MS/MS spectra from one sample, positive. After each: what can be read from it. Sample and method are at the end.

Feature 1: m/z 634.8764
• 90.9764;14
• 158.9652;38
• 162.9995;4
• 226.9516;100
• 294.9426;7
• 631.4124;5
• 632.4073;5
Likely inorganic or metal-containing ion. Estimated probability 0.80. Retention time: 11.9 min.

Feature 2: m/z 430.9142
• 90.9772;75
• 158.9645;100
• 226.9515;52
Reads as salt cluster ion (C6H6O12Na7+). Estimated probability 0.84. Retention time: 12.2 min.

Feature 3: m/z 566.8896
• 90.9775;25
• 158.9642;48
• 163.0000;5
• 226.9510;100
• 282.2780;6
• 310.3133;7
Likely inorganic or metal-containing ion. Estimated probability 0.80. Retention time: 11.6 min.

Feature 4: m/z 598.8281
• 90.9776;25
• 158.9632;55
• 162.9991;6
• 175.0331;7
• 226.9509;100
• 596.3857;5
Likely inorganic or metal-containing ion. Estimated probability 0.80. Retention time: 12.0 min.

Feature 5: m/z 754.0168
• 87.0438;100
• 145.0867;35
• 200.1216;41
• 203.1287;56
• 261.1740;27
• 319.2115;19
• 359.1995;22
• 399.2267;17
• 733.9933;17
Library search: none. Formula: undetermined. Retention time: 10.1 min.

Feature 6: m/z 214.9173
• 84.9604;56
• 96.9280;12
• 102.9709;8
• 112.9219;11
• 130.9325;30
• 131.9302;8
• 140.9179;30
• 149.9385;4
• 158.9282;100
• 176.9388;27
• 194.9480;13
Likely inorganic or metal-containing ion. Estimated probability 0.80. Retention time: 12.4 min.

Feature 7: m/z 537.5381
• 162.9971;7
• 281.2943;16 [C18H37N2+]
• 282.2809;100 [C18H36NO+]
• 283.2826;22
• 299.3053;17 [C18H39N2O+]
• 300.3095;5
[M+H]+ of C34H68N2O2; a weak lead is N-[2-(hexadecanoylamino)ethyl]hexadecanamide, CCCCCCCCCCCCCCCC(=O)NCCNC(=O)CCCCCCCCCCCCCCC or something close to it. Estimated probability 0.68. Retention time: 11.8 min.
Possible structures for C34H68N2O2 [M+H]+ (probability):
N-[2-(hexadecanoylamino)ethyl]hexadecanamide, CCCCCCCCCCCCCCCC(=O)NCCNC(=O)CCCCCCCCCCCCCCC 0.68
something else 0.32

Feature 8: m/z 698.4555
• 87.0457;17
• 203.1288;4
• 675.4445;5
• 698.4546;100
Likely siloxane background ion. This scan alone may not settle the call. Estimated probability 0.93. Retention time: 9.8 min.

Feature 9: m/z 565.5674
• 90.9782;10
• 107.9665;5
• 135.0014;5
• 158.9625;20
• 226.9508;10
• 281.2974;18 [C18H37N2+]
• 282.2803;100 [C18H36NO+]
• 283.2822;22
• 299.3054;29 [C18H39N2O+]
• 300.3079;7
• 309.3258;17 [C20H41N2+]
• 310.3125;91 [C20H40NO+]
• 311.3155;22
• 327.3378;26 [C20H43N2O+]
• 328.3457;10
• 563.3770;11
• 565.5694;14 [C36H73N2O2+ precursor]
[M+H]+ of C36H72N2O2; probably N-[2-(hexadecanoylamino)ethyl]octadecanamide, CCCCCCCCCCCCCCCCCC(=O)NCCNC(=O)CCCCCCCCCCCCCCC or a near isomer. Estimated probability 0.72. Retention time: 10.5 min.
Possible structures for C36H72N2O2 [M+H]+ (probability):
N-[2-(hexadecanoylamino)ethyl]octadecanamide, CCCCCCCCCCCCCCCCCC(=O)NCCNC(=O)CCCCCCCCCCCCCCC 0.72
something else 0.28

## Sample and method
Source: Mus musculus
Acquired on: maXis
Preparation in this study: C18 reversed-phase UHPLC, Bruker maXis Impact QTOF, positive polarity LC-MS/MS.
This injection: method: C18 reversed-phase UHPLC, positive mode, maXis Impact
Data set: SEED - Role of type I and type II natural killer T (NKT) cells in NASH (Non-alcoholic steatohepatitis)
